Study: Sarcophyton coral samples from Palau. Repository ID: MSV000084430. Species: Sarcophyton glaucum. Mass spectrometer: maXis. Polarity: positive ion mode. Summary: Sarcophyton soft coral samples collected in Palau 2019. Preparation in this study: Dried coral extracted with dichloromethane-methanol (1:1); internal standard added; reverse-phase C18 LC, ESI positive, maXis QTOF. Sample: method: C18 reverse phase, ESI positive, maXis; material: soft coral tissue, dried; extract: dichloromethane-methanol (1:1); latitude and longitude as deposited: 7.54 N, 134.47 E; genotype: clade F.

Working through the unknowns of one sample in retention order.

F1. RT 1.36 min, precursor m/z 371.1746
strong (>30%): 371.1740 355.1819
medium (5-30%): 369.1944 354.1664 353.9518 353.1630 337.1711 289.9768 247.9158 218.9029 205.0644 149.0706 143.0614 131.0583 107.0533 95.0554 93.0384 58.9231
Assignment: Best ion formula, uncertain: C19H24ClN6+. Another ion of the same compound would help confirm this.

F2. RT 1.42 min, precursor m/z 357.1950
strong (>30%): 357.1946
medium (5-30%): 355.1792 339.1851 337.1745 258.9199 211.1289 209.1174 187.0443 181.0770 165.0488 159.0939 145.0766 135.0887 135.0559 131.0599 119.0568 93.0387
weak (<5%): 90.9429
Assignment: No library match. No formula scored well. Small ions: 145.0766 C9H9N2+, 131.0599 C8H7N2+.

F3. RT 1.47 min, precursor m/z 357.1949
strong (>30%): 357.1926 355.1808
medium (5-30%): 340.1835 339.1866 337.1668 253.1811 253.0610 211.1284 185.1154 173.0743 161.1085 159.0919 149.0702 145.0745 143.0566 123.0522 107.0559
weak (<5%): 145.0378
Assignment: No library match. No formula scored well. Small ions: 159.0919 C10H11N2+.

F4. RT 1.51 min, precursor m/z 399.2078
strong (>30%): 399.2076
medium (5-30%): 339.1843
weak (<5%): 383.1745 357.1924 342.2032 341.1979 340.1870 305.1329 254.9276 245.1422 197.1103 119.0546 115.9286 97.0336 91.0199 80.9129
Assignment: Best ion formula, uncertain: C26H27N2O2+. This scan alone may not settle the call. Estimated probability 0.70.
Fragment ions: 399.2076: C26H27N2O2+ precursor; 383.1745: C25H23N2O2+ (CH4 lost); 339.1843: C24H23N2+ (C2H4O2 lost)

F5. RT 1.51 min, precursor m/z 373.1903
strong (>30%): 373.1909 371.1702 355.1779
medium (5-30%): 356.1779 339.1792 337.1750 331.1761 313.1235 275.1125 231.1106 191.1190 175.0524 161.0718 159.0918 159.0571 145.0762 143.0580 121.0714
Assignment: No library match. No formula scored well. Precursor loses H2O to 355.1779. Small ions: 159.0918 C10H11N2+, 145.0762 C9H9N2+. Often a marker: 159.0918 (tryptophan immonium); isomers are possible.

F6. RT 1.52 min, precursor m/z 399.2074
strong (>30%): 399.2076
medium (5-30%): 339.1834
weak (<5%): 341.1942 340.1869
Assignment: Best ion formula, uncertain: C26H27N2O2+. This scan alone may not settle the call.

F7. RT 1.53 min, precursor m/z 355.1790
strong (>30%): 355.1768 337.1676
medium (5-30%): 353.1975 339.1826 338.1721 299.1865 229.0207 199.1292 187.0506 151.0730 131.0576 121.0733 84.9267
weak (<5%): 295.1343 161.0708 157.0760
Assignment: Best ion formula, uncertain: C22H24N2NaO+.

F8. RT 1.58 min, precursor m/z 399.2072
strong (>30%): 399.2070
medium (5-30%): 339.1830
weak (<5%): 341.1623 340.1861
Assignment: Best ion formula, uncertain: C26H27N2O2+. This scan alone may not settle the call.

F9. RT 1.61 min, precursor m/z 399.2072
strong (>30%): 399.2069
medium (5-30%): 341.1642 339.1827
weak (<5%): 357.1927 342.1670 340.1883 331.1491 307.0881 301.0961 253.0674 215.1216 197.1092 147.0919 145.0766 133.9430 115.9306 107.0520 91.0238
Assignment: Best ion formula, uncertain: C26H27N2O2+. This scan alone may not settle the call.

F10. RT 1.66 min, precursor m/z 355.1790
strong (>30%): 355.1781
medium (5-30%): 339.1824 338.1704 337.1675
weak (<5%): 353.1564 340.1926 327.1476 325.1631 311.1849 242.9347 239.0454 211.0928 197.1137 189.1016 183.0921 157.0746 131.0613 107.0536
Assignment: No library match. Formula candidates: C17H28N2O4P+, score 0.73; C18H28ClN2O3+, score 0.09. If right, neutral C17H27N2O4P, [M+H]+. Assuming C17H28N2O4P+: assigned ions: 337.1675 C17H26N2O3P+, 327.1476 C15H24N2O4P+, 189.1016 C11H13N2O+, 183.0921 C12H11N2+, 157.0746 C3H14N2O3P+. Precursor loses H2O to 337.1675.

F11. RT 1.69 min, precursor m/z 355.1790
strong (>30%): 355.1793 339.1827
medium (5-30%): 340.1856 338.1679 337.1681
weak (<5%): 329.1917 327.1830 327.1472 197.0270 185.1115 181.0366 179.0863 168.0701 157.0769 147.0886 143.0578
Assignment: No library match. Formula candidates: C17H28N2O4P+, score 0.84; C22H24N2NaO+, score 0.09. If right, neutral C17H27N2O4P, [M+H]+. Assuming C17H28N2O4P+: fragment formulas: 337.1681 C17H26N2O3P+, 327.1830 C16H28N2O3P+. Precursor loses H2O to 337.1681.

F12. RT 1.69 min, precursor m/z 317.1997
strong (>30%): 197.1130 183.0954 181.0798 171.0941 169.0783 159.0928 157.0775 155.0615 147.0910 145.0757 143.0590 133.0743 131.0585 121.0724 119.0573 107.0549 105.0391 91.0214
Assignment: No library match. No formula scored well. Small ions: 145.0757 C9H9N2+.

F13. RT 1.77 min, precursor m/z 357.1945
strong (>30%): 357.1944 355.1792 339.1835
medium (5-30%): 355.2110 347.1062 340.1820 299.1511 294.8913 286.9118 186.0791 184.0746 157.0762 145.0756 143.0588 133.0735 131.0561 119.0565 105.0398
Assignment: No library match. Formula candidates: C17H30N2O4P+, score 0.69. If right, neutral C17H29N2O4P, [M+H]+. Assuming C17H30N2O4P+: fragments: 339.1835 C17H28N2O3P+, 299.1511 C14H24N2O3P+, 157.0762 C10H9N2+, 145.0756 C9H9N2+, 143.0588 C2H12N2O3P+. Precursor loses H2O to 339.1835.

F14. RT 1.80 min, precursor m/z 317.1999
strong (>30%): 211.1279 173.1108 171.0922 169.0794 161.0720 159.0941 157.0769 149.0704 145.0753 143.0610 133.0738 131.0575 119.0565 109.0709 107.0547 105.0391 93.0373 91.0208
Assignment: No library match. No formula scored well. Small ions: 171.0922 C11H11N2+, 143.0610 C9H7N2+.

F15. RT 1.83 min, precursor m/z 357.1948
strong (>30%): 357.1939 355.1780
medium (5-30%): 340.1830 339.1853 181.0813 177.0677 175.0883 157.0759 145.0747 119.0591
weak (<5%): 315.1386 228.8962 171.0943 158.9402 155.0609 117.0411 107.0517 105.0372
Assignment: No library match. No formula scored well. Small ions: 157.0759 C10H9N2+, 155.0609 C10H7N2+.

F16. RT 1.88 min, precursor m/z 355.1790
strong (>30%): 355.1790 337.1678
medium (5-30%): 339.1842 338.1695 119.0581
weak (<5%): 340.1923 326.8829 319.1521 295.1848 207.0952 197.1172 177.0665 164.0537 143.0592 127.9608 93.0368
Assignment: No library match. Formula candidates: C17H28N2O4P+, score 0.60; C18H28ClN2O3+, score 0.08. If right, neutral C17H27N2O4P, [M+H]+. Precursor loses H2O to 337.1678.

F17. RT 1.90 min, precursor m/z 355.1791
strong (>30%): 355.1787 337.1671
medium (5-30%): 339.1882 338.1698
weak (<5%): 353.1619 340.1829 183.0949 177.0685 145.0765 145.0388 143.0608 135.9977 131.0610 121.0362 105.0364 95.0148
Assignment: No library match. No formula scored well. Precursor loses H2O to 337.1671. Small ions: 145.0765 C9H9N2+, 143.0608 C9H7N2+.

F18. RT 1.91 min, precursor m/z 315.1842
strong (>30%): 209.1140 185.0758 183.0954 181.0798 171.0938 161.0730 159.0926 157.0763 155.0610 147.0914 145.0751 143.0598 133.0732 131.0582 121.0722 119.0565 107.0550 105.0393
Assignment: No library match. No formula scored well. Small ions: 157.0763 C10H9N2+, 155.0610 C10H7N2+, 147.0914 C9H11N2+, 143.0598 C9H7N2+.

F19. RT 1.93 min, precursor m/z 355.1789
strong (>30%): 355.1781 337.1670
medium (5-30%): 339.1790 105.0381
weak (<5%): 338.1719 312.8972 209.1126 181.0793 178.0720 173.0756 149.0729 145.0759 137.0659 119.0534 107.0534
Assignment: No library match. Formula candidates: C17H28N2O4P+, score 0.67. If right, neutral C17H27N2O4P, [M+H]+. Assuming C17H28N2O4P+: fragments: 337.1670 C17H26N2O3P+, 145.0759 C9H9N2+. Precursor loses H2O to 337.1670.

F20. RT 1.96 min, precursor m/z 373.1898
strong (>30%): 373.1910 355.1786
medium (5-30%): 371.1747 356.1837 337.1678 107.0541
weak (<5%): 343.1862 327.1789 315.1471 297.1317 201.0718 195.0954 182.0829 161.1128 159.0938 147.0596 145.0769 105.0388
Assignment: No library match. No formula scored well. Precursor loses H2O to 355.1786, 2 H2O to 337.1678.

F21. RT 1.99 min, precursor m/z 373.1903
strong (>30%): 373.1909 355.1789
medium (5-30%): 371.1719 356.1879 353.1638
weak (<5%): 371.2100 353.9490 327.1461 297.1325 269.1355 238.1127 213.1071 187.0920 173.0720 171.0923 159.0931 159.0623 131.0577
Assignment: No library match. No formula scored well. Precursor loses H2O to 355.1789. Small ions: 171.0923 C11H11N2+.

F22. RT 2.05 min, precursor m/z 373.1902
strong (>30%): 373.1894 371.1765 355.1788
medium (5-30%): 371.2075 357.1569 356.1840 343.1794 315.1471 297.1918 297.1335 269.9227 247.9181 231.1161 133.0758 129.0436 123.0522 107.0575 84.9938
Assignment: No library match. No formula scored well. Precursor loses H2O to 355.1788, CH2O to 343.1794. Small ions: 133.0758 C8H9N2+.

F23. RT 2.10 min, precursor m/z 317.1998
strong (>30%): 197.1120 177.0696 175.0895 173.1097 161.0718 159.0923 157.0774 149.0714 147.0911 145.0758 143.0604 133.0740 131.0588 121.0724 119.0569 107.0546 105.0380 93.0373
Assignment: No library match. No formula scored well. Small ions: 147.0911 C9H11N2+, 145.0758 C9H9N2+, 143.0604 C9H7N2+.

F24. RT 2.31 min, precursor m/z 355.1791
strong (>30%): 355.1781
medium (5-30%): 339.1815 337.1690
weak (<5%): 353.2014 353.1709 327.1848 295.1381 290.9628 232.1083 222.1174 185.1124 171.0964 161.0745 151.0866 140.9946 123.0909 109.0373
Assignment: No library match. No formula scored well. Precursor loses H2O to 337.1690. Small ions: 151.0866 C8H11N2O+.

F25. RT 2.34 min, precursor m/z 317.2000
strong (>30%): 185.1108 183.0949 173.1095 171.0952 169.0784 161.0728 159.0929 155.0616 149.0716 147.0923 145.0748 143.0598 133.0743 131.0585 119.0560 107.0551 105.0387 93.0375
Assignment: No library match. No formula scored well. Small ions: 143.0598 C9H7N2+.
